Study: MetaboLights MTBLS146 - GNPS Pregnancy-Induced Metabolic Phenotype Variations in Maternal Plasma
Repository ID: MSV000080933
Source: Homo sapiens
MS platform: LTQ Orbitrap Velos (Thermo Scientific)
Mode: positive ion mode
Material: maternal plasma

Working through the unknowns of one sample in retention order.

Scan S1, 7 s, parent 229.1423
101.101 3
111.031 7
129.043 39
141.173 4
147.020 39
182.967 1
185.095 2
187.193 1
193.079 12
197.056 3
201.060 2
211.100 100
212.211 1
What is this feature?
Composition C12H21O4+; not identified further. This scan alone may not settle the call. Some main peaks are unassigned, so the spectrum may be mixed.

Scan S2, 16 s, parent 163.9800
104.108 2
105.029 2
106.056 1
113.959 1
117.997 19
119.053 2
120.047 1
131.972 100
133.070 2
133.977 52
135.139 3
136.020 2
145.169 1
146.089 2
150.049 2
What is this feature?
Likely inorganic or metal-containing ion. This scan alone may not settle the call. Estimated probability 0.78.

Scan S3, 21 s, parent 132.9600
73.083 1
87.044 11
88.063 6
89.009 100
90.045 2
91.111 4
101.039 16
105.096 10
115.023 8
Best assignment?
Likely inorganic or metal-containing ion. This scan alone may not settle the call. Estimated probability 0.78.

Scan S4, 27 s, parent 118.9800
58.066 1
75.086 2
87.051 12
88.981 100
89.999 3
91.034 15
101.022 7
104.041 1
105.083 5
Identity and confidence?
Likely inorganic or metal-containing ion. This scan alone may not settle the call. Estimated probability 0.78.

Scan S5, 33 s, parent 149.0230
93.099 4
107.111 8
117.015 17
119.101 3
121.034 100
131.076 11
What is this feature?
Ion formula probably C8H5O3+. This scan alone may not settle the call. Some main peaks are unassigned, so the spectrum may be mixed.

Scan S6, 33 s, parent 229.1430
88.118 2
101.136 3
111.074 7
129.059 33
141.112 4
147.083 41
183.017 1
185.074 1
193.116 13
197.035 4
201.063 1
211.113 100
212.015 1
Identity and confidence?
Ion formula probably C12H21O4+. This scan alone may not settle the call. Some main peaks are unassigned, so the spectrum may be mixed.

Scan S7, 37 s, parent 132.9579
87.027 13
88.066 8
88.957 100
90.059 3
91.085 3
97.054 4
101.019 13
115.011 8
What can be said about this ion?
Likely inorganic or metal-containing ion. Estimated probability 0.80.

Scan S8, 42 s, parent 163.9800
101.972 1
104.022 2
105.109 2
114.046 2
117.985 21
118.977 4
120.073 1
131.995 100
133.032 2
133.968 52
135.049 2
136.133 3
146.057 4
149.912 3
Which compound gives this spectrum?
Likely inorganic or metal-containing ion. This scan alone may not settle the call. Estimated probability 0.78.

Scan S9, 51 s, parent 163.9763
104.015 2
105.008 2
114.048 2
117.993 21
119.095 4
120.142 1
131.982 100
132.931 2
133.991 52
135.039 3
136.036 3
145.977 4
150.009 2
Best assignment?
Likely inorganic or metal-containing ion. This scan alone may not settle the call. Estimated probability 0.77.

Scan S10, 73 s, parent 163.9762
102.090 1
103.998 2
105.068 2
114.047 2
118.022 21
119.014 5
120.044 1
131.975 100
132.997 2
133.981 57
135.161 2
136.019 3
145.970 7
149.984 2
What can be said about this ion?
Likely inorganic or metal-containing ion. This scan alone may not settle the call. Estimated probability 0.76.

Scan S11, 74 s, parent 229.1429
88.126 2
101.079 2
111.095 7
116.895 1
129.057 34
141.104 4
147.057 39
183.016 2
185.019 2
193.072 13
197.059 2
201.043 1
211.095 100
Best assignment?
Composition C12H21O4+; not identified further. This scan alone may not settle the call. Some main peaks are unassigned, so the spectrum may be mixed.

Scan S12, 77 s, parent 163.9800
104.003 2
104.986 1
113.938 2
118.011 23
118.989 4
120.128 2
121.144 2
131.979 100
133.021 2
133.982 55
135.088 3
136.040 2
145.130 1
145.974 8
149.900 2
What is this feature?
Likely inorganic or metal-containing ion. This scan alone may not settle the call. Estimated probability 0.78.

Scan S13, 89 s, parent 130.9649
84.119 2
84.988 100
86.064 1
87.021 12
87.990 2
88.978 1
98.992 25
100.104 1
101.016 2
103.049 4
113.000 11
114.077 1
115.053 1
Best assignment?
Likely inorganic or metal-containing ion. This scan alone may not settle the call. Estimated probability 0.70.

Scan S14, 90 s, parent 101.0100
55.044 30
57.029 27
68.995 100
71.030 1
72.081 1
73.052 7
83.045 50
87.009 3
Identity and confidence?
Likely inorganic or metal-containing ion. This scan alone may not settle the call. Estimated probability 0.78.

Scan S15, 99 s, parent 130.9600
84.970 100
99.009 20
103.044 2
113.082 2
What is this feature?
Likely inorganic or metal-containing ion. This scan alone may not settle the call. Estimated probability 0.78.

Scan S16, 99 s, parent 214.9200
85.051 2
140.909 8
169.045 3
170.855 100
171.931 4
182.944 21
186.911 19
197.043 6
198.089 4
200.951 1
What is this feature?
Likely inorganic or metal-containing ion. Estimated probability 0.65.

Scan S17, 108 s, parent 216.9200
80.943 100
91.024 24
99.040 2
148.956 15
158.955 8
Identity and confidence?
Likely inorganic or metal-containing ion. Estimated probability 0.65.

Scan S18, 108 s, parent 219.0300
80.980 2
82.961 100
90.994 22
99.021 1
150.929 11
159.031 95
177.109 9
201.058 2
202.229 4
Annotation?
Likely inorganic or metal-containing ion. This scan alone may not settle the call. Estimated probability 0.78.

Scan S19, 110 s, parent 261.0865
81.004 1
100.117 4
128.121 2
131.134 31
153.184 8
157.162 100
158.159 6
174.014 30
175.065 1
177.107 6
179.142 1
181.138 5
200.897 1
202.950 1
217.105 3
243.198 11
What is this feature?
Composition C8H18N2NaO4S+; not identified further. This scan alone may not settle the call. Some main peaks are unassigned, so the spectrum may be mixed.

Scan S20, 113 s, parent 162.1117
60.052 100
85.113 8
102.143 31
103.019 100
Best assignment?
Ion formula probably C7H16NO3+. Some main peaks are unassigned, so the spectrum may be mixed.

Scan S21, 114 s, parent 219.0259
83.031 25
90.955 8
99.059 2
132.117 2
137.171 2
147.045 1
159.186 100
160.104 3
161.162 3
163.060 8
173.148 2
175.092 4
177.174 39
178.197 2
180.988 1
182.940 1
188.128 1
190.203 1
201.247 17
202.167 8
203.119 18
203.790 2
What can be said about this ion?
Likely inorganic or metal-containing ion. This scan alone may not settle the call. Estimated probability 0.76.

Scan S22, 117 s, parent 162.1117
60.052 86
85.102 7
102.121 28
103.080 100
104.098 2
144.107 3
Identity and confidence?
Ion formula probably C7H16NO3+. This scan alone may not settle the call. Some main peaks are unassigned, so the spectrum may be mixed.
